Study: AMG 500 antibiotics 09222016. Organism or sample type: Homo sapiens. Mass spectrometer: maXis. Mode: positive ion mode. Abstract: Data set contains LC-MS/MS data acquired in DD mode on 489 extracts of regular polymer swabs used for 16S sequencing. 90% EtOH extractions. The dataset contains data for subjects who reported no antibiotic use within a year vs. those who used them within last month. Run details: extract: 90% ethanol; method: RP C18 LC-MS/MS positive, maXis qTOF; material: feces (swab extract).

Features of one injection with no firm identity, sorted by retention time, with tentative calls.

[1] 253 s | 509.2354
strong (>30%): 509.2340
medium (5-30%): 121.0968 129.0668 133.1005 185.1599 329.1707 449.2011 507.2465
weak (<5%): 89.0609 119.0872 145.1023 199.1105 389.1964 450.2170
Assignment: Tentative composition C24H38NaO10+.

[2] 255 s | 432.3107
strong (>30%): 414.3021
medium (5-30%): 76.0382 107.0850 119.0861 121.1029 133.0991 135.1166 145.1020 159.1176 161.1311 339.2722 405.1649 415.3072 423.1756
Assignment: Ion formula C26H42NO4+; adduct and structure open.

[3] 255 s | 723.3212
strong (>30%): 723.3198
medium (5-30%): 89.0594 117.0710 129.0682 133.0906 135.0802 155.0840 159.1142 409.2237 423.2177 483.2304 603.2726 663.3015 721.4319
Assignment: Low-mass fragments fit 135.0802 C9H11O+, 89.0594 C4H9O2+. Often a marker: 89.0594 (polyethylene glycol unit); isomers are possible.

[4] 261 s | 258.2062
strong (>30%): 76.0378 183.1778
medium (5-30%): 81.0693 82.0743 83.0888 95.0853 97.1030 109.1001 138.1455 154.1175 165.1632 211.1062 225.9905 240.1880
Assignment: Ion formula C14H28NO3+; adduct and structure open. A better scan would help confirm this.

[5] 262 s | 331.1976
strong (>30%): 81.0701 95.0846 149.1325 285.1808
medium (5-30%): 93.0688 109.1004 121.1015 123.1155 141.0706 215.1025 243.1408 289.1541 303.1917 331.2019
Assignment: Low-mass fragments fit 109.1004 C8H13+, 81.0701 C6H9+.

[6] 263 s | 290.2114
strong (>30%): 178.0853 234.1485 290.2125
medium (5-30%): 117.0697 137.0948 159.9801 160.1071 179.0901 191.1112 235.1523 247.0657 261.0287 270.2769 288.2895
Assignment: Neutral losses: C4H8 to 234.1485. Low-mass fragments fit 117.0697 C9H9+. Tentative formulas, best first: C18H28NO2+ 0.46.

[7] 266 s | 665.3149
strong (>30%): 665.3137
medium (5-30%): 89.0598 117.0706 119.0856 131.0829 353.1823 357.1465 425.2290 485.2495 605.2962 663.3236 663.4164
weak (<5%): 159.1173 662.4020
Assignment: Tentative composition C32H50NaO13+.

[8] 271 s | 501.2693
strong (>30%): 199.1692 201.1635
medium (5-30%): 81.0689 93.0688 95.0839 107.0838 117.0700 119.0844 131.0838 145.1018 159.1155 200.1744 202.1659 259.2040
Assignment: Likely formula C25H40O10 ([M+H]+, ion C25H41O10+). Confidence 0.78.
Fragment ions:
- 81.0689 C6H9+
- 93.0688 C7H9+
- 117.0700 C9H9+
- 119.0844 C9H11+
- 159.1155 C12H15+
- 199.1692 C12H23O2+
- 201.1635 C15H21+
- 259.2040 C18H27O+

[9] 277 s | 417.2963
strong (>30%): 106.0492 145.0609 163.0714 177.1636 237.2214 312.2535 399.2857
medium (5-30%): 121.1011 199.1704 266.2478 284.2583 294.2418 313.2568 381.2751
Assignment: Likely formula C21H40N2O6 ([M+H]+, ion C21H41N2O6+). Likely class: Carboxylic acids and derivatives. Confidence 0.95.
Fragment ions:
- 106.0492 C3H8NO3+
- 121.1011 C9H13+
- 145.0609 C5H9N2O3+
- 163.0714 C5H11N2O4+
- 177.1636 C13H21+
- 237.2214 C16H29O+ (loss of C5H12N2O5)
- 266.2478 C17H32NO+ (loss of C4H9NO5)
- 284.2583 C17H34NO2+ (loss of C4H7NO4)
- 294.2418 C18H32NO2+ (loss of C3H9NO4)
Ranked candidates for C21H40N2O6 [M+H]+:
- CCCCCCCCCCCCCC(O)CC(=O)NCC(=O)NC(CO)C(=O)O (in silico) 20%
- CC(C)CCCCCCCCCCC(O)CC(=O)NCC(=O)NC(CO)C(=O)O (in silico) 4%
- not listed 76%

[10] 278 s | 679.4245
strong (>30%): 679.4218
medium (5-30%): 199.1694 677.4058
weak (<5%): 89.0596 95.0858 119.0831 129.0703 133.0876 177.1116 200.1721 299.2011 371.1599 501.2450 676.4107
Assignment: Ion formula C32H64NaO13+; adduct and structure open. Another ion of the same compound would help confirm this.

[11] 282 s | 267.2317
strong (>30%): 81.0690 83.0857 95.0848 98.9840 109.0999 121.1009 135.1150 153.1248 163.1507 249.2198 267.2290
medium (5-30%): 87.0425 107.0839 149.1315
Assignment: Neutral losses: H2O to 249.2198. Low-mass fragments fit 149.1315 C11H17+, 121.1009 C9H13+, 95.0848 C7H11+, 83.0857 C6H11+.

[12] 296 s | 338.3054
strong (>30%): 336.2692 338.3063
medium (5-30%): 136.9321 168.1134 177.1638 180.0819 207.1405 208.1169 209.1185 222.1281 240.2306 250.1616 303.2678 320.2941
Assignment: Tentative composition C21H40NO2+. Much of the strong signal is not assigned to this ion.

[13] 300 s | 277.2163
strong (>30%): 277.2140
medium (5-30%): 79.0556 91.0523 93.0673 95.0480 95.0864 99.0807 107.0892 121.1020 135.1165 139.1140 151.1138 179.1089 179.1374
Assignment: Ion formula C18H29O2+; adduct and structure open.

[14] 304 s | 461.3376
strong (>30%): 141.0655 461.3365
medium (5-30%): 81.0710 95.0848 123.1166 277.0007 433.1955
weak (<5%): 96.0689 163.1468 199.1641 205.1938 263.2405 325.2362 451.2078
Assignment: Tentative composition C27H45N2O4+. Confidence 0.84.
Fragment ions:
- 95.0848 C7H11+
- 123.1166 C9H15+
- 141.0655 C6H9N2O2+
- 163.1468 C12H19+
- 205.1938 C15H25+
- 325.2362 C19H33O4+ (loss of C8H12N2)
- 461.3365 C27H45N2O4+ (precursor)

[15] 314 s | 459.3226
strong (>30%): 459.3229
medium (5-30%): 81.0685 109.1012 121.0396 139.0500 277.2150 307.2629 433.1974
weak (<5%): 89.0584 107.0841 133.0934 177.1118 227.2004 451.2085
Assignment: Low-mass fragments fit 139.0500 C6H7N2O2+, 109.1012 C8H13+. Tentative formulas, best first: C27H43N2O4+ 0.15.

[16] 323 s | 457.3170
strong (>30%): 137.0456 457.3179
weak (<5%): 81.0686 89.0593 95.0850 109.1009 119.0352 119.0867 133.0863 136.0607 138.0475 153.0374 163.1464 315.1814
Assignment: Tentative composition C26H41N4O3+. Confidence 0.56.
Fragment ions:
- 137.0456 C5H5N4O+
- 457.3179 C26H41N4O3+ (precursor)

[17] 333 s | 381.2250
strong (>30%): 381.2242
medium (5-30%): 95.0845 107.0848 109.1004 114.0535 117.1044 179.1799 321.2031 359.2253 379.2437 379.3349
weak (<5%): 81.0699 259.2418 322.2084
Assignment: Neutral losses: C2H4O2 to 321.2031. Low-mass fragments fit 109.1004 C8H13+, 107.0848 C8H11+, 81.0699 C6H9+.

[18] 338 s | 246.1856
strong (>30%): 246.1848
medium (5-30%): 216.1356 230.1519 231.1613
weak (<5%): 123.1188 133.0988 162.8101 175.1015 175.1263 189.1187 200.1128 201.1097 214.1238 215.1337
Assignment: Tentative composition C16H24NO+. This spectrum alone may not be enough to confirm it.

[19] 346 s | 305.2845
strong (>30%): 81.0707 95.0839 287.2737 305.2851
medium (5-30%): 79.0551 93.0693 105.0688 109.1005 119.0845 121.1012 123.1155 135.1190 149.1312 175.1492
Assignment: Neutral losses: H2O to 287.2737. Low-mass fragments fit 121.1012 C9H13+, 109.1005 C8H13+, 93.0693 C7H9+.

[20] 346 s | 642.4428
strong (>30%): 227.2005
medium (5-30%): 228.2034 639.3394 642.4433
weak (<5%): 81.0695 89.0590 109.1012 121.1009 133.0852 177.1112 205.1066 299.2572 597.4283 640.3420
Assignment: Tentatively CCCCCCCCCCCC(=O)OCCOCCOCCOCCOCCOCCOCCOCCOCCC(=O)O or a related isomer (C31H60O12, [M+NH4]+). Confidence 0.51.
Fragment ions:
- 227.2005 C14H27O2+
- 642.4433 C31H64NO12+ (precursor)
Ranked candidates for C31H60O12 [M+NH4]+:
- CCCCCCCCCCCC(=O)OCCOCCOCCOCCOCCOCCOCCOCCOCCC(=O)O 29%
- CCCCCCCCCCCC(=O)OCCOCCOCCOCCOCCOCCOCCOCCOCC(=O)OC 18%
- not listed 53%

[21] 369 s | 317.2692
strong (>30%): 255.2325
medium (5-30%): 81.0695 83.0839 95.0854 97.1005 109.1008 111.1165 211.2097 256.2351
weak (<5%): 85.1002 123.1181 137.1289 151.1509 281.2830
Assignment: Tentative composition C18H37O4+. Another ion of the same compound would help confirm this.

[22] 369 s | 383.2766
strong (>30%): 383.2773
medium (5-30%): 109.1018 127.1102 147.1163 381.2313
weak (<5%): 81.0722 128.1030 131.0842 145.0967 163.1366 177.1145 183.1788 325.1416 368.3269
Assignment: Low-mass fragments fit 147.1163 C11H15+, 145.0967 C6H13N2O2+.

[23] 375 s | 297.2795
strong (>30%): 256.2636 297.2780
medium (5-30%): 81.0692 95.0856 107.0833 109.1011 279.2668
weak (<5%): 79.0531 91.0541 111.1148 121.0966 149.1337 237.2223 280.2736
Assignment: Tentative composition C19H37O2+.

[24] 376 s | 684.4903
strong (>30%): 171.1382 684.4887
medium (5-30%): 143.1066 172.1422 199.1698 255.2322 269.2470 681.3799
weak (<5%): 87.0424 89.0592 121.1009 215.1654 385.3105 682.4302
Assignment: Tentatively CCCCCCCC(=O)OCCOCCOCCOCCOCCOCCOCCOCCOCCOC(=O)CCCCCCC or a related isomer (C34H66O12, [M+NH4]+). Likely class: Fatty Acyls. Confidence 0.52.
Fragment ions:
- 89.0592 C4H9O2+
- 143.1066 C8H15O2+
- 171.1382 C10H19O2+
- 269.2470 C17H33O2+
- 684.4887 C34H70NO12+ (precursor)
Ranked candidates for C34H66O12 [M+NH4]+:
- CCCCCCCC(=O)OCCOCCOCCOCCOCCOCCOCCOCCOCCOC(=O)CCCCCCC 43%
- CCCCCCCCCC(=O)OCCOCCOCCOCCOCCOCCOCCOCCOCCOC(=O)CCCCC 36%
- CCCCCCCC(=O)OCCOCCOCCOCCOCCOCCOCCOCCOCCOC(=O)C(CC)CCCC 3%
- not listed 18%

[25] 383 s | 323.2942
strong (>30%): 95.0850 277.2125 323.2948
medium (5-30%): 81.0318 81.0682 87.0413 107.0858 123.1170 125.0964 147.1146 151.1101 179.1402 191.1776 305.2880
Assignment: Tentative composition C21H39O2+.

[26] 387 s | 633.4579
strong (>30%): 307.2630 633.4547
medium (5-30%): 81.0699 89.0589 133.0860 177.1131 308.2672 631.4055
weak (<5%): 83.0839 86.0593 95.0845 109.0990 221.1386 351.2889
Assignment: Tentative composition C32H66NaO10+. Another ion of the same compound would help confirm this. Confidence 0.66.
Fragment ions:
- 81.0699 C6H9+
- 89.0589 C4H9O2+
- 95.0845 C7H11+
- 133.0860 C6H13O3+
- 307.2630 C20H35O2+
- 633.4547 C32H66NaO10+ (precursor)

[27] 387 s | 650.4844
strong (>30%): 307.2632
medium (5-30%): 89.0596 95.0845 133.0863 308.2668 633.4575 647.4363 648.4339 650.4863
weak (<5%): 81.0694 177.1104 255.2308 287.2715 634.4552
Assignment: Likely formula C34H64O10 ([M+NH4]+, ion C34H68NO10+).

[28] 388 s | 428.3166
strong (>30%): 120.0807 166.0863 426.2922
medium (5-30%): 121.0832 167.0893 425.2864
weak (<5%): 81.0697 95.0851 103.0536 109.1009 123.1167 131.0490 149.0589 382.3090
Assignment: Likely formula C27H41NO3 ([M+H]+, ion C27H42NO3+). Likely class: Carboxylic acids and derivatives. Confidence 0.96.
Fragment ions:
- 95.0851 C7H11+
- 120.0807 C8H10N+
- 166.0863 C9H12NO2+

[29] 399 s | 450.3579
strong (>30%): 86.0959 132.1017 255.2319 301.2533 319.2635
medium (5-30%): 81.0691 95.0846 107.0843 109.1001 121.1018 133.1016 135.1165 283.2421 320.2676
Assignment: Ion formula C27H48NO4+; adduct and structure open. Likely class: Carboxylic acids and derivatives. Confidence 1.00.
Fragment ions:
- 81.0691 C6H9+
- 86.0959 C5H12N+
- 95.0846 C7H11+
- 107.0843 C8H11+
- 109.1001 C8H13+
- 132.1017 C6H14NO2+
- 133.1016 C10H13+
- 135.1165 C10H15+
- 255.2319 C16H31O2+ (loss of C11H17NO2)
